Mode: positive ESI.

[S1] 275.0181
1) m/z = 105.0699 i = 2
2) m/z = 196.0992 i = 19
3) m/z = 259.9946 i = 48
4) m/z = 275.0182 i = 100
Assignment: Ion C13H12BrN2+, likely [M+H]+ of C13H11BrN2; structure open. Estimated probability 0.77. Eluted at 6.9 min.
Structure candidates for C13H11BrN2 [M+H]+, most likely first: CCc1nccc2c1[nH]c1ccc(Br)cc12: 0.43; 7-bromo-1-ethyl-9H-pyrido[3,4-b]indole, CCc1nccc2c1[nH]c1cc(Br)ccc12: 0.07; Cc1c2nc3cc(Br)ccc3c-2ccn1C: 0.05; other: 0.45
Peak assignments: 275.0182 = C13H12BrN2+ precursor; 259.9946 = C12H9BrN2+•; 196.0992 = C13H12N2+•; 105.0699 = C8H9+ loss of C5H3BrN2

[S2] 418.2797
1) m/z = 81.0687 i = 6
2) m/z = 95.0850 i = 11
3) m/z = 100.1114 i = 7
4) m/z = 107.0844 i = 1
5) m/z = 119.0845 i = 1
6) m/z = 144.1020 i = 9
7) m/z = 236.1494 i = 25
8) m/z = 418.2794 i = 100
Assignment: Candidate ion formulas, none certain: C21H40NO7+, score 0.77. Under C21H40NO7+: main product ions: 236.1494 C10H22NO5+, 119.0845 C9H11+, 107.0844 C8H11+, 95.0850 C7H11+, 81.0687 C6H9+. Eluted at 7.7 min.

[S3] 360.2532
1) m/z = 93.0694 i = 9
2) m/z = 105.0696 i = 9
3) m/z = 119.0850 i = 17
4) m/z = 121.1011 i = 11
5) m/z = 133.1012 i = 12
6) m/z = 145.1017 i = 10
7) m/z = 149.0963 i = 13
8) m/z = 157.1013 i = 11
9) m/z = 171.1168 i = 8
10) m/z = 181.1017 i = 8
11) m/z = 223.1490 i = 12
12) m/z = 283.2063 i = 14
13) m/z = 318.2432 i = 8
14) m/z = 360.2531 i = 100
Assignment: Ion C22H34NO3+, likely [M+H]+ of C22H33NO3; structure open. Estimated probability 0.77. Eluted at 8.0 min.
Peak assignments: 360.2531 = C22H34NO3+ precursor; 318.2432 = C20H32NO2+ loss of C2H2O; 149.0963 = C10H13O+; 119.0850 = C9H11+; 105.0696 = C8H9+; 93.0694 = C7H9+

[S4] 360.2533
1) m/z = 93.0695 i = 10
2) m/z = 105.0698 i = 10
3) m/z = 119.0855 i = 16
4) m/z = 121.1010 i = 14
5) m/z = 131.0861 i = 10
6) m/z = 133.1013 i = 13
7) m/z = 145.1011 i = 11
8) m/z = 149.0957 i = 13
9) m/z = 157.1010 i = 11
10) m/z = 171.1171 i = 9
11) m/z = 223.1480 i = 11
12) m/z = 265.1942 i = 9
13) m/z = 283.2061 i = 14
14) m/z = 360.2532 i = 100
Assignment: Ion C22H34NO3+, likely [M+H]+ of C22H33NO3; structure open. Estimated probability 0.77. Eluted at 8.0 min.
Peak assignments: 360.2532 = C22H34NO3+ precursor; 283.2061 = C20H27O+ loss of C2H7NO2; 265.1942 = C20H25+ loss of C2H9NO3; 149.0957 = C10H13O+; 119.0855 = C9H11+; 105.0698 = C8H9+; 93.0695 = C7H9+

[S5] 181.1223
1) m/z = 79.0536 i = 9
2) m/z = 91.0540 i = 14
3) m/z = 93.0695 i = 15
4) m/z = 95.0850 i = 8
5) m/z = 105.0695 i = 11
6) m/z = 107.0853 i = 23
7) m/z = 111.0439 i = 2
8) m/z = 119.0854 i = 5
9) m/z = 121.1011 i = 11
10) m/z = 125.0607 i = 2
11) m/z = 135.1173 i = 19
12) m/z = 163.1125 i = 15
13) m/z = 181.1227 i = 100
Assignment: Likely Dihydroactinidiolide, CC1(C)CCCC2(C)OC(=O)C=C12 (C11H16O2, [M+H]+). Class: Benzofurans. Estimated probability 0.80. Eluted at 8.1 min.
Structure candidates for C11H16O2 [M+H]+, most likely first: Dihydroactinidiolide, CC1(C)CCCC2(C)OC(=O)C=C12: 0.80; other: 0.20
Peak assignments: 181.1227 = C11H17O2+ precursor; 119.0854 = C9H11+ loss of C2H6O2; 111.0439 = C6H7O2+ loss of C5H10; 107.0853 = C8H11+ loss of C3H6O2; 105.0695 = C8H9+ loss of C3H8O2; 95.0850 = C7H11+ loss of C4H6O2; 93.0695 = C7H9+ loss of C4H8O2; 91.0540 = C7H7+ loss of C4H10O2; 79.0536 = C6H7+ loss of C5H10O2

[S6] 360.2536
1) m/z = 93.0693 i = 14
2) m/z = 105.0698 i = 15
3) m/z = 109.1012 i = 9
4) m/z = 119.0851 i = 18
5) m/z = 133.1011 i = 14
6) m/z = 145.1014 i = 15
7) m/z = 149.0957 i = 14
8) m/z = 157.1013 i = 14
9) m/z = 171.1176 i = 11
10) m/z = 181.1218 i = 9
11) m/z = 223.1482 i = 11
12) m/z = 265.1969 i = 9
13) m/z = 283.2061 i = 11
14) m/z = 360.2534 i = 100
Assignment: Ion C22H34NO3+, likely [M+H]+ of C22H33NO3; structure open. Estimated probability 0.75. Eluted at 8.2 min.
Structure candidates for C22H33NO3 [M+H]+, most likely first: ajaconine, C=C1C2CCC3(C4CC5C6(C)CCCC5(C(O4)N(CCO)C6)C3C2)C1O: 0.11; CC(=O)NCC1CCCC2C(=O)CC3C4CCC(=O)C4(C)CCC3C12C: 0.04; CC(=O)NCC1CCC2(C)C(C1)C(=O)CC1C3CCC(=O)C3(C)CCC12: 0.03; other: 0.82
Peak assignments: 360.2534 = C22H34NO3+ precursor; 181.1218 = C11H17O2+ loss of C11H17NO; 149.0957 = C10H13O+; 119.0851 = C9H11+; 109.1012 = C8H13+; 105.0698 = C8H9+; 93.0693 = C7H9+

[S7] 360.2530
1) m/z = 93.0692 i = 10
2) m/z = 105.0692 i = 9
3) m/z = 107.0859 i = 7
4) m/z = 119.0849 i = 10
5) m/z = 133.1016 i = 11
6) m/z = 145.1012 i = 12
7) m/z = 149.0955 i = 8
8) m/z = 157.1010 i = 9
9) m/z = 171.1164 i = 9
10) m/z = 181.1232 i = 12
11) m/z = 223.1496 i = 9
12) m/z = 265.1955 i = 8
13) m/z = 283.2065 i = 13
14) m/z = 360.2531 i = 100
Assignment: The ion is C22H34NO3+. Estimated probability 0.99. Eluted at 8.2 min.
Peak assignments: 360.2531 = C22H34NO3+ precursor; 265.1955 = C20H25+ loss of C2H9NO3; 149.0955 = C10H13O+; 119.0849 = C9H11+; 107.0859 = C8H11+; 105.0692 = C8H9+; 93.0692 = C7H9+

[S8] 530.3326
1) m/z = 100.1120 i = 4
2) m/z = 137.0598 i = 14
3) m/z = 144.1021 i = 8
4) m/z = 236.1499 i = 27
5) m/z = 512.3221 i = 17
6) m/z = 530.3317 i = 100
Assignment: Mass differences fit H2O to 512.3221. By mass alone: 144.1021 C7H14NO2+, 137.0598 C8H9O2+, 100.1120 C6H14N+. Eluted at 8.5 min.

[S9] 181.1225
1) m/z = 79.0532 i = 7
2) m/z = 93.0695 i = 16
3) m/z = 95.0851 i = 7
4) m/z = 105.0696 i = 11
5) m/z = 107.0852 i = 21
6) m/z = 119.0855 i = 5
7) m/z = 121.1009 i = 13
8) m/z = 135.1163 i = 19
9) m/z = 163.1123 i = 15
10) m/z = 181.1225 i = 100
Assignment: Likely Dihydroactinidiolide, CC1(C)CCCC2(C)OC(=O)C=C12 (C11H16O2, [M+H]+). Class: Benzofurans. Estimated probability 0.80. Eluted at 8.6 min.
Structure candidates for C11H16O2 [M+H]+, most likely first: Dihydroactinidiolide, CC1(C)CCCC2(C)OC(=O)C=C12: 0.80; other: 0.20
Peak assignments: 181.1225 = C11H17O2+ precursor; 163.1123 = C11H15O+ loss of H2O; 119.0855 = C9H11+ loss of C2H6O2; 107.0852 = C8H11+ loss of C3H6O2; 105.0696 = C8H9+ loss of C3H8O2; 95.0851 = C7H11+ loss of C4H6O2; 93.0695 = C7H9+ loss of C4H8O2; 79.0532 = C6H7+ loss of C5H10O2

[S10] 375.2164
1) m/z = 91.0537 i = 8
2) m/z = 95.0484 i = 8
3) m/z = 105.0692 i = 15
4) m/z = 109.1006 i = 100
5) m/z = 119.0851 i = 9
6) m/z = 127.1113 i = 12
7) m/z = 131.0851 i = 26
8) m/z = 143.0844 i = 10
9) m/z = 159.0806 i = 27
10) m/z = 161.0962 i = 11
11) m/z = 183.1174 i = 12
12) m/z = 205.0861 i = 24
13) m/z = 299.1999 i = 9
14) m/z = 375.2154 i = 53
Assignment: By mass alone: 143.0844 C11H11+, 127.1113 C8H15O+, 119.0851 C9H11+, 109.1006 C8H13+, 105.0692 C8H9+, 91.0537 C7H7+. Eluted at 9.3 min.

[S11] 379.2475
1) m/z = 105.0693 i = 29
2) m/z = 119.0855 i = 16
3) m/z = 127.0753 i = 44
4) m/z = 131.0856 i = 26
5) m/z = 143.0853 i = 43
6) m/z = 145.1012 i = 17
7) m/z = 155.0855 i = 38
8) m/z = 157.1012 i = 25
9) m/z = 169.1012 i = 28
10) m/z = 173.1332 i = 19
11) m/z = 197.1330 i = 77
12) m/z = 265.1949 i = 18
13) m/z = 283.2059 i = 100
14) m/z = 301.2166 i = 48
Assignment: Ion C22H35O5+, likely [M+H]+ of C22H34O5; structure open. Estimated probability 0.79. Eluted at 9.3 min.
Peak assignments: 301.2166 = C20H29O2+ loss of C2H6O3; 283.2059 = C20H27O+ loss of C2H8O4; 265.1949 = C20H25+ loss of C2H10O5; 155.0855 = C12H11+; 143.0853 = C11H11+; 127.0753 = C7H11O2+; 119.0855 = C9H11+; 105.0693 = C8H9+

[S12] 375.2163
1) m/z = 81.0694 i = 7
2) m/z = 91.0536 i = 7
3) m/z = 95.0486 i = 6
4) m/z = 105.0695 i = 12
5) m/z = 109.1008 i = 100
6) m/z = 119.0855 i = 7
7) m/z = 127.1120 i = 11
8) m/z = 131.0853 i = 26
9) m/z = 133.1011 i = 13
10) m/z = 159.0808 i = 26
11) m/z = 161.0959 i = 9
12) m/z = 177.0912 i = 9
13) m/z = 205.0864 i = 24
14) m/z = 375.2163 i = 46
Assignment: By mass alone: 127.1120 C8H15O+, 119.0855 C9H11+, 109.1008 C8H13+, 105.0695 C8H9+, 91.0536 C7H7+, 81.0694 C6H9+. Eluted at 9.3 min.

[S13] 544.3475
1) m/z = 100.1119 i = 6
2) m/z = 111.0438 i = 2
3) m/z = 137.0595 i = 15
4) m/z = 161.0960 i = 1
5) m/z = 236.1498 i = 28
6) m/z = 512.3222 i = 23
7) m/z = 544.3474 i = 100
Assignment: By mass alone: 111.0438 C6H7O2+, 100.1119 C6H14N+. Eluted at 9.8 min.

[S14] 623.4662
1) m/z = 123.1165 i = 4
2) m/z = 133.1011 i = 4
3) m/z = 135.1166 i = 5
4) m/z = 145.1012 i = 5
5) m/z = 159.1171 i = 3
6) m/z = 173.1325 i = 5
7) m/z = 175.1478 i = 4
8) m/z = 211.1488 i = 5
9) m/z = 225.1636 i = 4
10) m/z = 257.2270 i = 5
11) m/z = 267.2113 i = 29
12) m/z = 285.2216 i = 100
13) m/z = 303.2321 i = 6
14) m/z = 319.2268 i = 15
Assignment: Tentative composition C40H63O5+. This ion alone may not settle the call. Estimated probability 0.83. Eluted at 9.8 min.
Peak assignments: 319.2268 = C20H31O3+; 303.2321 = C20H31O2+; 285.2216 = C20H29O+; 123.1165 = C9H15+

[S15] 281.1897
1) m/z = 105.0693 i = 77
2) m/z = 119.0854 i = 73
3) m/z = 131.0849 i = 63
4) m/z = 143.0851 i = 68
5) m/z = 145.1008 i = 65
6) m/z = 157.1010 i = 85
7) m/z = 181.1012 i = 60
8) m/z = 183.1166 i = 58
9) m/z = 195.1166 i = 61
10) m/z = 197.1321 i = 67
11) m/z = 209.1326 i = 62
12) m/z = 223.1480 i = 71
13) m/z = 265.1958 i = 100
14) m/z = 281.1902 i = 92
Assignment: The ion is C20H25O+. Class: Prenol lipids. Estimated probability 1.00. Eluted at 9.8 min.
Peak assignments: 281.1902 = C20H25O+ precursor; 223.1480 = C17H19+ loss of C3H6O; 209.1326 = C16H17+ loss of C4H8O; 195.1166 = C15H15+ loss of C5H10O; 181.1012 = C14H13+ loss of C6H12O; 143.0851 = C11H11+ loss of C9H14O; 119.0854 = C9H11+ loss of C11H14O; 105.0693 = C8H9+ loss of C12H16O

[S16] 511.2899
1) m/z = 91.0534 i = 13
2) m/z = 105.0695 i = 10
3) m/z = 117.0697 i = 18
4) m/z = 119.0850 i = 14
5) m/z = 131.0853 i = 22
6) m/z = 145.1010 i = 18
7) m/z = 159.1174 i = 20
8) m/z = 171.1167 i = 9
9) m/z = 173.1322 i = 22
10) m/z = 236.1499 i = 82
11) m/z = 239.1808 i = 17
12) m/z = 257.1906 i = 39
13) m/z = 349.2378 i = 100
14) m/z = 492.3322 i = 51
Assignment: Mass differences fit C6H10O5 to 349.2378. By mass alone: 119.0850 C9H11+, 117.0697 C9H9+, 105.0695 C8H9+, 91.0534 C7H7+. Eluted at 9.8 min.

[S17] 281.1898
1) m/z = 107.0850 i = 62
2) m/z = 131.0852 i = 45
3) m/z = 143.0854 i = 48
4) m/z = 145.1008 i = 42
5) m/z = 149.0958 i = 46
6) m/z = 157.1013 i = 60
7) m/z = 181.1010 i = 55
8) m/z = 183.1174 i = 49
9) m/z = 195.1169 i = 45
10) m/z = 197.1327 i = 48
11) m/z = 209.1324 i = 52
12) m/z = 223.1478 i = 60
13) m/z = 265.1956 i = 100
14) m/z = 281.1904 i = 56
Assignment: The ion is C20H25O+. Estimated probability 1.00. Eluted at 9.8 min.
Peak assignments: 281.1904 = C20H25O+ precursor; 223.1478 = C17H19+ loss of C3H6O; 209.1324 = C16H17+ loss of C4H8O; 195.1169 = C15H15+ loss of C5H10O; 181.1010 = C14H13+ loss of C6H12O; 149.0958 = C10H13O+ loss of C10H12; 143.0854 = C11H11+ loss of C9H14O; 107.0850 = C8H11+ loss of C12H14O

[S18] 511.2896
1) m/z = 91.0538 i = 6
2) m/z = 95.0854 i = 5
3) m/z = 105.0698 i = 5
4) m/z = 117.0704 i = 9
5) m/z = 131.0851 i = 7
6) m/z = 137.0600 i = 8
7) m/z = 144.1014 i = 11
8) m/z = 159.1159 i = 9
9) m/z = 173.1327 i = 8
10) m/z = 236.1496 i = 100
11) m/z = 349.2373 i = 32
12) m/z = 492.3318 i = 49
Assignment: Mass differences fit C6H10O5 to 349.2373. By mass alone: 144.1014 C7H14NO2+, 137.0600 C8H9O2+, 105.0698 C8H9+, 91.0538 C7H7+. Eluted at 9.9 min.

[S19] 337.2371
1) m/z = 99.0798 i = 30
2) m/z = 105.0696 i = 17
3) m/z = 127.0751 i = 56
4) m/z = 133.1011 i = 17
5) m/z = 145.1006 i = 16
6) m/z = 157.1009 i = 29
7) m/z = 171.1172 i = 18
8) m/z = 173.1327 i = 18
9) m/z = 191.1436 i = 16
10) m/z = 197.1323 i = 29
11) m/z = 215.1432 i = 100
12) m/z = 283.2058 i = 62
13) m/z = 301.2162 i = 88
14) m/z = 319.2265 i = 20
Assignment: The ion is C20H33O4+. Estimated probability 1.00. Eluted at 9.9 min.
Peak assignments: 319.2265 = C20H31O3+ loss of H2O; 301.2162 = C20H29O2+ loss of 2 H2O; 283.2058 = C20H27O+ loss of 3 H2O; 127.0751 = C7H11O2+; 105.0696 = C8H9+; 99.0798 = C6H11O+

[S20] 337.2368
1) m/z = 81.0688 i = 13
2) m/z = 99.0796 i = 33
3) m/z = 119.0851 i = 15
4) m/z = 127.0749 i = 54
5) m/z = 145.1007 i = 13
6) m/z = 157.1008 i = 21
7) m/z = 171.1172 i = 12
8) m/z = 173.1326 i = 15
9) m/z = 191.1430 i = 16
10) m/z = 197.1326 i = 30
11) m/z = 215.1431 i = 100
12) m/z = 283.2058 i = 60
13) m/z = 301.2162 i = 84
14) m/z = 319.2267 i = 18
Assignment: The ion is C20H33O4+. Estimated probability 1.00. Eluted at 9.9 min.
Peak assignments: 319.2267 = C20H31O3+ loss of H2O; 301.2162 = C20H29O2+ loss of 2 H2O; 283.2058 = C20H27O+ loss of 3 H2O; 191.1430 = C13H19O+ loss of C7H14O3; 127.0749 = C7H11O2+; 119.0851 = C9H11+; 99.0796 = C6H11O+; 81.0688 = C6H9+

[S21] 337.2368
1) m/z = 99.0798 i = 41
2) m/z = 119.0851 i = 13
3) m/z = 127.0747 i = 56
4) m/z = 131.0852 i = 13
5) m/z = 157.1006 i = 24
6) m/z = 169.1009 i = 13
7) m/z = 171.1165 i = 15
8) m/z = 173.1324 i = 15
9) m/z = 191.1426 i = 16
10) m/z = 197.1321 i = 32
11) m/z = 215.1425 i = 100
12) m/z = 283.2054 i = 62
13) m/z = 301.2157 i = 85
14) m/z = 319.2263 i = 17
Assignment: The ion is C20H33O4+. Estimated probability 1.00. Eluted at 9.9 min.
Peak assignments: 319.2263 = C20H31O3+ loss of H2O; 301.2157 = C20H29O2+ loss of 2 H2O; 283.2054 = C20H27O+ loss of 3 H2O; 191.1426 = C13H19O+ loss of C7H14O3; 127.0747 = C7H11O2+; 119.0851 = C9H11+; 99.0798 = C6H11O+

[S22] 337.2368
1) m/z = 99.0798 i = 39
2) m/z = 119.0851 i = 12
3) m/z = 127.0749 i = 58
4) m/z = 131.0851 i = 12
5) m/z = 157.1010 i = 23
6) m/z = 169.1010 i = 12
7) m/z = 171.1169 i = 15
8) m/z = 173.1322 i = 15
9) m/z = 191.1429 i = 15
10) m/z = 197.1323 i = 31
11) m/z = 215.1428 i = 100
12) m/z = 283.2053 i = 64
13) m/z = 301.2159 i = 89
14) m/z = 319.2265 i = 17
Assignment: The ion is C20H33O4+. Estimated probability 1.00. Eluted at 9.9 min.
Peak assignments: 319.2265 = C20H31O3+ loss of H2O; 301.2159 = C20H29O2+ loss of 2 H2O; 283.2053 = C20H27O+ loss of 3 H2O; 191.1429 = C13H19O+ loss of C7H14O3; 127.0749 = C7H11O2+; 119.0851 = C9H11+; 99.0798 = C6H11O+

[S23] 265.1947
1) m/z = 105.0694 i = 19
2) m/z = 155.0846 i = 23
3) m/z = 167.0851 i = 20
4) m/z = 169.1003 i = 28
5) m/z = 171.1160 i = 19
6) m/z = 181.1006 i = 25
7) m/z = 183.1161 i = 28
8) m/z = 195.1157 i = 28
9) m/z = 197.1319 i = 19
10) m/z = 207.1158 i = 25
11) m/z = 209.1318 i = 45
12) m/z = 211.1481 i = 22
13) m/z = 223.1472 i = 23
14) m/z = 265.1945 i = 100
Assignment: Tentative composition C20H25+. Estimated probability 0.87. Eluted at 10.1 min.
Peak assignments: 265.1945 = C20H25+ precursor; 223.1472 = C17H19+ loss of C3H6; 209.1318 = C16H17+ loss of C4H8; 207.1158 = C16H15+ loss of C4H10; 195.1157 = C15H15+ loss of C5H10; 181.1006 = C14H13+ loss of C6H12; 167.0851 = C13H11+ loss of C7H14; 155.0846 = C12H11+ loss of C8H14; 105.0694 = C8H9+ loss of C12H16

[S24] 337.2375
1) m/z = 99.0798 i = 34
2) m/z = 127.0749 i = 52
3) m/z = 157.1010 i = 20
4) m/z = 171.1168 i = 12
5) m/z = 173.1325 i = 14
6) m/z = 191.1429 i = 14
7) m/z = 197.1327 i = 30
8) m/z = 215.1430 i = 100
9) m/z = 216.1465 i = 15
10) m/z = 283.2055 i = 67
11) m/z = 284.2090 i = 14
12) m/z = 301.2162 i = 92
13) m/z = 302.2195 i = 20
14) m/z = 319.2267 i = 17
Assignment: The ion is C20H33O4+. Estimated probability 1.00. Eluted at 10.1 min.
Peak assignments: 319.2267 = C20H31O3+ loss of H2O; 301.2162 = C20H29O2+ loss of 2 H2O; 283.2055 = C20H27O+ loss of 3 H2O; 191.1429 = C13H19O+ loss of C7H14O3; 127.0749 = C7H11O2+; 99.0798 = C6H11O+

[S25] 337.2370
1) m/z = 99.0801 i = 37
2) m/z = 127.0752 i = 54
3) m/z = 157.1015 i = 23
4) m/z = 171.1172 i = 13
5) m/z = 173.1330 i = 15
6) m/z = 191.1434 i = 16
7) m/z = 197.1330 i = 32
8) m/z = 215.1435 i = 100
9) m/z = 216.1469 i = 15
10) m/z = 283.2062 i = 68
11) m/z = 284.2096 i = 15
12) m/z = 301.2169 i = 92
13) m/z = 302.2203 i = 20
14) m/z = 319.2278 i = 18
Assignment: The ion is C20H33O4+. Eluted at 10.2 min.

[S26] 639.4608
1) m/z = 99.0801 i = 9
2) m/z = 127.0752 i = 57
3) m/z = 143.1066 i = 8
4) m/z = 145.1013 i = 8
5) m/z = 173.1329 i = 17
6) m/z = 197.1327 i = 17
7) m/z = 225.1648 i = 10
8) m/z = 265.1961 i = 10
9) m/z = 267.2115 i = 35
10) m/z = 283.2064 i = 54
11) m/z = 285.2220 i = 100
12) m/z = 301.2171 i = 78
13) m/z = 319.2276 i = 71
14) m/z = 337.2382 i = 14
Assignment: By mass alone: 143.1066 C8H15O2+, 127.0752 C7H11O2+, 99.0801 C6H11O+. Eluted at 10.2 min.

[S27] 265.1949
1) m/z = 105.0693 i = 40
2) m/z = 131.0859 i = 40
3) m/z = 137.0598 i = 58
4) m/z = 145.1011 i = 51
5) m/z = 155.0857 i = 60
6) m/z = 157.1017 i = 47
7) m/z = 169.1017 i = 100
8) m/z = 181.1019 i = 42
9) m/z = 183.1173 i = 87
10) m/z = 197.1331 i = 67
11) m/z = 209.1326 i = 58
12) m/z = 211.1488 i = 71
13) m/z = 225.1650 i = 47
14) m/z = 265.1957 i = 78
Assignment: The ion is C20H25+. Estimated probability 1.00. Eluted at 10.2 min.
Peak assignments: 265.1957 = C20H25+ precursor; 209.1326 = C16H17+ loss of C4H8; 155.0857 = C12H11+ loss of C8H14; 105.0693 = C8H9+ loss of C12H16

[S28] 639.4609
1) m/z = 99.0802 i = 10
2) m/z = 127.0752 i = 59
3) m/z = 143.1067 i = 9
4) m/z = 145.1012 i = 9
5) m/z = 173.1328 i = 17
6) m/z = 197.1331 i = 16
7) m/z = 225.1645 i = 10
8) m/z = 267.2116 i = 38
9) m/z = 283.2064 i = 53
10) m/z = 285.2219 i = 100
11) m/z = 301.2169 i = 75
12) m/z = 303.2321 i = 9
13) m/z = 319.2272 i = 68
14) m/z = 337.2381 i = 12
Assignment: By mass alone: 143.1067 C8H15O2+, 127.0752 C7H11O2+, 99.0802 C6H11O+. Eluted at 10.2 min.

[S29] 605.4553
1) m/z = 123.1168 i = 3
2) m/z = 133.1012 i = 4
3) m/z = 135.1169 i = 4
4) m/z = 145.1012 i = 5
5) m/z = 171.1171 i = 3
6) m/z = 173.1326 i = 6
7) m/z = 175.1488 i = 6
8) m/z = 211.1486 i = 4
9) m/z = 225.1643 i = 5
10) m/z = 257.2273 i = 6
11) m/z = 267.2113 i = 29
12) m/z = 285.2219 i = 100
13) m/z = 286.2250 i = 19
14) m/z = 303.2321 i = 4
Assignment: The ion is C40H61O4+. Eluted at 10.2 min.

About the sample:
Species: Dictyota pulchella
MS platform: impact II
Preparation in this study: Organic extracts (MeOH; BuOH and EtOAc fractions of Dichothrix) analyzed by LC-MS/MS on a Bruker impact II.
Study: Sea Urchin Feeding studies
